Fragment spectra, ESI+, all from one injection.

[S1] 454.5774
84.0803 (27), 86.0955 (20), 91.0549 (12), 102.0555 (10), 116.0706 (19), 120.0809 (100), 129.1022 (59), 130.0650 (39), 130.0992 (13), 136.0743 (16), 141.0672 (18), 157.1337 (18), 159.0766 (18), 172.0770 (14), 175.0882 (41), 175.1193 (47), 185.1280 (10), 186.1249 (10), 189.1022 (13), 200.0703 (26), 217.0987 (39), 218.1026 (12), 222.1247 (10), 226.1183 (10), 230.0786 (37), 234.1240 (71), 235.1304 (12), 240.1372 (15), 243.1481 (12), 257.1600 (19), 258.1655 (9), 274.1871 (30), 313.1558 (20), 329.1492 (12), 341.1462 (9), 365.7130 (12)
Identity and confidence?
By mass alone: 159.0766 C6H11N2O3+, 157.1337 C8H17N2O+, 130.0650 C9H8N+, 129.1022 C6H13N2O+, 120.0809 C8H10N+, 116.0706 C5H10NO2+, 102.0555 C4H8NO2+, 91.0549 C7H7+, 84.0803 C5H10N+. Eluted at 213 s.

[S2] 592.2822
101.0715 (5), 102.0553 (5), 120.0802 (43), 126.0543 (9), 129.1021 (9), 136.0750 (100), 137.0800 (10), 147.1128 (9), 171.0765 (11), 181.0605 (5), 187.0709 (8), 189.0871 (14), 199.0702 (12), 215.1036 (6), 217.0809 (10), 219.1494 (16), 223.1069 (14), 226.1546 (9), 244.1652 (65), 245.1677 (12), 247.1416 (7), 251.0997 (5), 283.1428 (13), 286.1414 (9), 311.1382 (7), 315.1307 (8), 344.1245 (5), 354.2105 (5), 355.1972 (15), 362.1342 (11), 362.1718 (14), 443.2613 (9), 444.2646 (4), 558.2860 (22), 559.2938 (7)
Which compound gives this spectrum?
By mass alone: 171.0765 C7H11N2O3+, 147.1128 C6H15N2O2+, 129.1021 C6H13N2O+, 120.0802 C8H10N+. Eluted at 216 s.

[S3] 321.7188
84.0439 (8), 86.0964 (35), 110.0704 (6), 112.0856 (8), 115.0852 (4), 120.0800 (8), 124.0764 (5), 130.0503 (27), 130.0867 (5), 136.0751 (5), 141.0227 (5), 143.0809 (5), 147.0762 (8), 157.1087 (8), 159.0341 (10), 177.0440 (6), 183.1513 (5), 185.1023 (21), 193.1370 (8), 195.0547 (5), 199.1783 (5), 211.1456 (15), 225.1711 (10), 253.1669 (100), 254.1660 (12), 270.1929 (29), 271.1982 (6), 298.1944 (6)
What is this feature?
By mass alone: 86.0964 C5H12N+, 84.0439 C4H6NO+. Eluted at 220 s.

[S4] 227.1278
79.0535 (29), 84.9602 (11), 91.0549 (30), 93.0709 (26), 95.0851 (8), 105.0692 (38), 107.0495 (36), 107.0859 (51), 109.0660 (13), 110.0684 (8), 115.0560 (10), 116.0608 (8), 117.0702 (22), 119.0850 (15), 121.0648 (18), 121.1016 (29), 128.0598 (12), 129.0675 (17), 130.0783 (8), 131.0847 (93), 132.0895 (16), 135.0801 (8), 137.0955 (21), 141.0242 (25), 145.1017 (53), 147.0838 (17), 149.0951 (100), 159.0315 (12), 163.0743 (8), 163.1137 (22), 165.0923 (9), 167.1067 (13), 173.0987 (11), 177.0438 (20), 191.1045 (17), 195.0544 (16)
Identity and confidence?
Composition C12H19O4+; not identified further. This ion alone may not settle the call. Eluted at 221 s.
Fragment ions: 79.0535: C6H7+ | 91.0549: C7H7+ | 93.0709: C7H9+ | 95.0851: C7H11+ | 105.0692: C8H9+ | 107.0495: C7H7O+ | 107.0859: C8H11+ | 117.0702: C9H9+ | 119.0850: C9H11+ | 121.0648: C8H9O+ | 121.1016: C9H13+ | 131.0847: C10H11+ | 135.0801: C9H11O+ | 137.0955: C9H13O+ | 145.1017: C11H13+ | 167.1067: C10H15O2+

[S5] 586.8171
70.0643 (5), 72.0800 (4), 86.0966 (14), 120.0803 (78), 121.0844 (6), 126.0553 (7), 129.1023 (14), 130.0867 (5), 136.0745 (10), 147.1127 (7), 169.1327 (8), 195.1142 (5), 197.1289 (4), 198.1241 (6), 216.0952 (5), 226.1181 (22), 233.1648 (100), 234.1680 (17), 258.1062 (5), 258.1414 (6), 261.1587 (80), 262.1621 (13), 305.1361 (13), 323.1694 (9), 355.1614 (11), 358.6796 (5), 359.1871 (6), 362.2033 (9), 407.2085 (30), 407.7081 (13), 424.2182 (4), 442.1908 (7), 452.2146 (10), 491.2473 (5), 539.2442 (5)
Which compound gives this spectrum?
By mass alone: 147.1127 C6H15N2O2+, 130.0867 C6H12NO2+, 129.1023 C6H13N2O+, 126.0553 C6H8NO2+, 120.0803 C8H10N+, 86.0966 C5H12N+. Eluted at 215 s.

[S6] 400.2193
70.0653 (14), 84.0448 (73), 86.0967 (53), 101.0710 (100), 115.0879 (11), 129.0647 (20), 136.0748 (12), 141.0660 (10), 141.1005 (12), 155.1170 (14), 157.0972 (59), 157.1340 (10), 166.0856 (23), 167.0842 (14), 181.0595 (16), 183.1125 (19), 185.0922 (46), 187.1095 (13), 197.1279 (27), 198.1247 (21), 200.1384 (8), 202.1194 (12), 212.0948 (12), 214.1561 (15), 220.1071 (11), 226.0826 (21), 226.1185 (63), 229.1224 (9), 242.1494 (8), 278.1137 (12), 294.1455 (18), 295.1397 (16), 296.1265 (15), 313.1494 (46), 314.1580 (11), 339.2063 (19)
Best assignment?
By mass alone: 157.1340 C8H17N2O+, 157.0972 C7H13N2O2+, 141.0660 C6H9N2O2+, 101.0710 C4H9N2O+, 86.0967 C5H12N+, 84.0448 C4H6NO+, 70.0653 C4H8N+. Ranked ion formulas (unconfirmed): C17H30N5O6+, score 0.12. Eluted at 222 s.

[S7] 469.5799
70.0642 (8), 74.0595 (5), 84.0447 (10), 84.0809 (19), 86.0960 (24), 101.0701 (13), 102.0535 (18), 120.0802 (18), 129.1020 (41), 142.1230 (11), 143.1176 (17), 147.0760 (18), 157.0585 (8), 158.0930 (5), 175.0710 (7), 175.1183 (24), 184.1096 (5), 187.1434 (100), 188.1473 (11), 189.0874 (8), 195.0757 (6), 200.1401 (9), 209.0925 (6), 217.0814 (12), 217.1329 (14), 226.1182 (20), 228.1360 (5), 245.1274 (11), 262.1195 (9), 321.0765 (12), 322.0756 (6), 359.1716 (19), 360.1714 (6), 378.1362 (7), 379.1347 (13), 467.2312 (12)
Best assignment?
By mass alone: 147.0760 C5H11N2O3+, 142.1230 C8H16NO+, 120.0802 C8H10N+, 86.0960 C5H12N+, 84.0809 C5H10N+, 84.0447 C4H6NO+, 74.0595 C3H8NO+. Eluted at 215 s.

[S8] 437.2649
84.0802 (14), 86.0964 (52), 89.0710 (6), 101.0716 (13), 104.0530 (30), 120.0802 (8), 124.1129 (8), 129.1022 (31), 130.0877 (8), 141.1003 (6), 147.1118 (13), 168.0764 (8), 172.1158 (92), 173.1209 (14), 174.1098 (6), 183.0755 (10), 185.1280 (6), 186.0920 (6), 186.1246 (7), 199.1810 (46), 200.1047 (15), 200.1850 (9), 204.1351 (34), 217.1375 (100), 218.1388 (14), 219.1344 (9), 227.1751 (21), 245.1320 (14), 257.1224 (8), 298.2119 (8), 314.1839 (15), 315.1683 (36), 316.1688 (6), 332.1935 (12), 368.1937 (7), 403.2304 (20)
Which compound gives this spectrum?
By mass alone: 168.0764 C7H10N3O2+, 129.1022 C6H13N2O+, 101.0716 C4H9N2O+, 89.0710 C3H9N2O+, 86.0964 C5H12N+, 84.0802 C5H10N+. Eluted at 218 s.

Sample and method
Organism: Acinonyx jubatus
MS platform: maXis
Run details: health: healthy; time: DAY 12; material: feces; method: C18 positive ESI maXis; treatment: diet change to new meat diet
Data set: SEED - Cheetah diet / liver necrosis study -- data with LC RT shift
Accession: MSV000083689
